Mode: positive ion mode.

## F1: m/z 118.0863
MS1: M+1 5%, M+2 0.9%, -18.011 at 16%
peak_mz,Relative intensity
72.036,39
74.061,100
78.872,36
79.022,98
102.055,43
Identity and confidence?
Ion formula C5H12NO2+; adduct and structure open. Much of the strong signal is not assigned to this ion. Elutes at 1.5 min. CE 35.

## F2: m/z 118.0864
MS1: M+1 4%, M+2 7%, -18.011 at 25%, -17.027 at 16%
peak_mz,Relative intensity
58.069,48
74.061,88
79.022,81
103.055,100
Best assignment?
Tentative composition C5H12NO2+. Much of the strong signal is not assigned to this ion. Elutes at 1.9 min. CE 35.

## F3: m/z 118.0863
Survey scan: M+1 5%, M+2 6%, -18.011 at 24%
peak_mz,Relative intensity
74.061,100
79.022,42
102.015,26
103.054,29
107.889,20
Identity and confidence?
Ion formula C5H12NO2+; adduct and structure open. Much of the strong signal is not assigned to this ion. Elutes at 2.3 min. CE 35.

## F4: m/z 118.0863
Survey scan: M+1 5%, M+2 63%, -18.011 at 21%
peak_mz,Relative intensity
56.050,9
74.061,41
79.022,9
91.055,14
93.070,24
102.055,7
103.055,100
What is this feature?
Ion formula C5H12NO2+; adduct and structure open. Much of the strong signal is not assigned to this ion. Elutes at 3.4 min. CE 35.

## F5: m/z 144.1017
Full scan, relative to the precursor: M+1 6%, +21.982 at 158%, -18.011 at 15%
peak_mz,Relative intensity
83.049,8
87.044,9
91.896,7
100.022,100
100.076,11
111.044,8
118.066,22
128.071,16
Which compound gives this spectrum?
Tentative composition C7H14NO2+. Much of the strong signal is not assigned to this ion. Elutes at 5.3 min. CE 35.

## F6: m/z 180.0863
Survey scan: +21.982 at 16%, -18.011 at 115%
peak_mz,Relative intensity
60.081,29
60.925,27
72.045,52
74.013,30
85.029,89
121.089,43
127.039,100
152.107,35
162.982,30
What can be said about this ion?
Tentative composition C6H14NO5+. Confidence 0.77. Elutes at 5.4 min. CE 35.
Peak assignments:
60.081 C3H10N+
72.045 C3H6NO+
85.029 C4H5O2+ loss of C2H9NO3
127.039 C6H7O3+ loss of 2 H2O + NH3
Chance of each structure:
5-amino-2-(hydroxymethyl)oxane-3,4,5-triol, NC1(O)COC(CO)C(O)C1O as [M+H]+ (0.11)
2-amino-2,5-bis(hydroxymethyl)oxolane-3,4-diol, NC1(CO)OC(CO)C(O)C1O as [M+H]+ (0.05)
2-amino-6-(hydroxymethyl)oxane-2,4,5-triol, NC1(O)CC(O)C(O)C(CO)O1 as [M+H]+ (0.04)
1,6-anhydro-b-glucose, OC1C2COC(O2)C(O)C1O as [M+NH4]+ (0.03)
something else (0.77)

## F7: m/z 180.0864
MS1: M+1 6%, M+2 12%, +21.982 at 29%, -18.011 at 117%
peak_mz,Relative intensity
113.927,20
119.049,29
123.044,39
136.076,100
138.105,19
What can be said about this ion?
Tentative composition C6H14NO5+. Much of the strong signal is not assigned to this ion. Elutes at 6.6 min. CE 35.

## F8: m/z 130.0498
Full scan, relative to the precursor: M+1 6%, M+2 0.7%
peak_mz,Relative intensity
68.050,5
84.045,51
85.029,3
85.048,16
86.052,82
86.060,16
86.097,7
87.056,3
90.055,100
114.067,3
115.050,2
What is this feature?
Likely glutamic acid, NC(CCC(=O)O)C(=O)O (C5H9NO4, [M+H-H2O]+). Likely class: Carboxylic acids and derivatives. Another ion of the same compound would help confirm this. Confidence 0.83. Elutes at 7.8 min. CE 35.
Peak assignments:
68.050 C4H6N+ loss of CH2O3
84.045 C4H6NO+ loss of CH2O2
86.060 C4H8NO+ loss of CO2

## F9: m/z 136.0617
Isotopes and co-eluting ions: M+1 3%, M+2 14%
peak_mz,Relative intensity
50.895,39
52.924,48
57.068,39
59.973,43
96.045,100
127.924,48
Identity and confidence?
Ion formula C5H6N5+; adduct and structure open. A better scan would help confirm this. Much of the strong signal is not assigned to this ion. Elutes at 9.6 min. CE 35.

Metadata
Sample origin: Mus musculus
Mass spectrometer: Thermo Q Exactive Orbitrap
Preparation in this study: Tissue homogenized in cold 80% methanol, dried, reconstituted in 50% acetonitrile; HILIC (ZIC-pHILIC) on Vanquish UHPLC with Q Exactive, polarity switching, 13C-glucose tracing.
Material: placenta
Genotype: wild type
Method: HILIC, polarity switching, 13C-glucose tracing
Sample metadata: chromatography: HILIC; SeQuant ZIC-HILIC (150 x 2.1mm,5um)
Dataset: Atlas of fetal metabolism during mid-to-late gestation and diabetic pregnancy. Dynamic Labelling experiment.
